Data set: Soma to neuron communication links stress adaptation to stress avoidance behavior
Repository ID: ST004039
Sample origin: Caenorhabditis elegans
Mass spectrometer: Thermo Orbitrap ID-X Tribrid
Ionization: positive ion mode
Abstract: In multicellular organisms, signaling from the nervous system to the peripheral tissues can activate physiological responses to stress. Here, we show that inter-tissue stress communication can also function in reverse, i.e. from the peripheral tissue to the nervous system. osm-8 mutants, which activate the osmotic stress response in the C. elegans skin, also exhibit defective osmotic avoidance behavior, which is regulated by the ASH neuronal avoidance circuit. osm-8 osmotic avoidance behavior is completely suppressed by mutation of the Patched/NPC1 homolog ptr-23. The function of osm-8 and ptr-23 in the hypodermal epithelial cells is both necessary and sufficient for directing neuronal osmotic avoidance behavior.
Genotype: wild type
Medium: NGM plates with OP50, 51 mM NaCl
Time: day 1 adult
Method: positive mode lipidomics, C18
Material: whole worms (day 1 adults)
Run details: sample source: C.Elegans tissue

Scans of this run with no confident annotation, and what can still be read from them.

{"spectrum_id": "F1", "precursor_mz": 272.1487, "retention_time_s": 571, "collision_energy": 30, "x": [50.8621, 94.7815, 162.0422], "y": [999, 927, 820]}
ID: Best ion formula, uncertain: C13H22NO5+. This scan alone may not settle the call. Some main peaks are unassigned, so the spectrum may be mixed.

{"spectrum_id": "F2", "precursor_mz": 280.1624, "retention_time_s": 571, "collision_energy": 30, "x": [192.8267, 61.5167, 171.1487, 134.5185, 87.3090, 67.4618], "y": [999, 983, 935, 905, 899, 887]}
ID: Best ion formula, uncertain: C16H23O4+. The selected precursor is its M+1 isotope peak.

{"spectrum_id": "F3", "precursor_mz": 730.5394, "charge_state": "1+", "retention_time_s": 572, "collision_energy": 30, "x": [184.0732, 184.0522], "y": [999, 46], "label": ["C5H15NO4P+", ""]}
ID: Likely formula C40H76NO8P ([M+H]+, ion C40H77NO8P+). Likely class: Glycerophospholipids.
